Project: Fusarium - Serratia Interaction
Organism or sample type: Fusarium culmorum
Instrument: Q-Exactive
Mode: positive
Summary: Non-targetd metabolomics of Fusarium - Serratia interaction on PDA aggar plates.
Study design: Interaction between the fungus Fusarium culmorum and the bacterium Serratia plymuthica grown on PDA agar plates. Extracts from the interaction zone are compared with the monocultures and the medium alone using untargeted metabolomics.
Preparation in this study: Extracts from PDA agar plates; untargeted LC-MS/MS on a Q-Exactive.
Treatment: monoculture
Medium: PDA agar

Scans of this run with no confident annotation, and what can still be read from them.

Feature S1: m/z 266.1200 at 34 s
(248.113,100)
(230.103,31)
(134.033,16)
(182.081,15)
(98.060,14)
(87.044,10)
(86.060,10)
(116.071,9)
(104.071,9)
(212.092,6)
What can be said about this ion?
Small ions: 116.071 C5H10NO2+, 104.071 C4H10NO2+, 98.060 C5H8NO+, 87.044 C4H7O2+, 86.060 C4H8NO+.

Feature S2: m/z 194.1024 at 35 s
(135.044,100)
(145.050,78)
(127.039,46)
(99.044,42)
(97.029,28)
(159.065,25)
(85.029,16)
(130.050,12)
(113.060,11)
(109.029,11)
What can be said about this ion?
Likely formula C7H12O5 ([M+NH4]+, ion C7H16NO5+).
Peaks: 159.065 C7H11O4+; 145.050 C6H9O4+; 127.039 C6H7O3+; 113.060 C6H9O2+; 109.029 C6H5O2+; 99.044 C5H7O2+; 97.029 C5H5O2+; 85.029 C4H5O2+

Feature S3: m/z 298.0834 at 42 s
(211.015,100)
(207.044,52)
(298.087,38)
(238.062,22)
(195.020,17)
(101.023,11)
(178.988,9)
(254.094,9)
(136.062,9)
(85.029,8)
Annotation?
Losses from the precursor: C2H4O2 to 238.062. Small ions: 101.023 C4H5O3+, 85.029 C4H5O2+.

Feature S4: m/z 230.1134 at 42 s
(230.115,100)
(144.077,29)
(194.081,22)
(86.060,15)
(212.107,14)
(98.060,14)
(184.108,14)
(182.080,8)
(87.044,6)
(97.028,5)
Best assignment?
Ion formula probably C9H16N3O4+.
Peaks: 230.115 precursor; 184.108 C8H14N3O2+; 144.077 C5H10N3O2+; 98.060 C5H8NO+; 97.028 C5H5O2+; 87.044 C4H7O2+; 86.060 C4H8NO+

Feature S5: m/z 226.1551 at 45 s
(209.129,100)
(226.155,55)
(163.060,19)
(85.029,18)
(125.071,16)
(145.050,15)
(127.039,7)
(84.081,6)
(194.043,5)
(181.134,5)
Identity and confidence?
Ion formula probably C11H20N3O2+.
Peaks: 226.155 precursor; 209.129 C11H17N2O2+; 181.134 C10H17N2O+; 125.071 C6H9N2O+; 85.029 C4H5O2+; 84.081 C5H10N+
Structure candidates for C11H19N3O2 [M+H]+, most likely first: 0.24 NCCCCC1NC(=O)C2CCCN2C1=O; 0.76 none of these

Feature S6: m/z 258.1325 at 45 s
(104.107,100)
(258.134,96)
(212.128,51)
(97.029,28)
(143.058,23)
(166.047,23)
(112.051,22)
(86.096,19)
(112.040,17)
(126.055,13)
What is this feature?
Ion formula probably C12H20NO5+. This scan alone may not settle the call.
Peaks: 258.134 precursor; 212.128 C11H18NO3+; 126.055 C6H8NO2+; 112.040 C5H6NO2+; 104.107 C5H14NO+; 97.029 C5H5O2+; 86.096 C5H12N+

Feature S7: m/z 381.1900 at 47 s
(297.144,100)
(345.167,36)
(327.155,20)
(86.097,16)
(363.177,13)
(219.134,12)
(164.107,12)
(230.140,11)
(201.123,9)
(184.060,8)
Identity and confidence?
Small ions: 164.107 C10H14NO+, 86.097 C5H12N+. Commonly read as 86.097 (leucine or isoleucine immonium), though other structures fit.

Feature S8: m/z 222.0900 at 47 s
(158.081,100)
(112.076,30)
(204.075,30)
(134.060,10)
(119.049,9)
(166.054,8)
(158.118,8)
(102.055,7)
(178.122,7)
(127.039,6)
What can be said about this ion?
Small ions: 158.118 C8H16NO2+, 158.081 C7H12NO3+, 112.076 C6H10NO+, 102.055 C4H8NO2+.
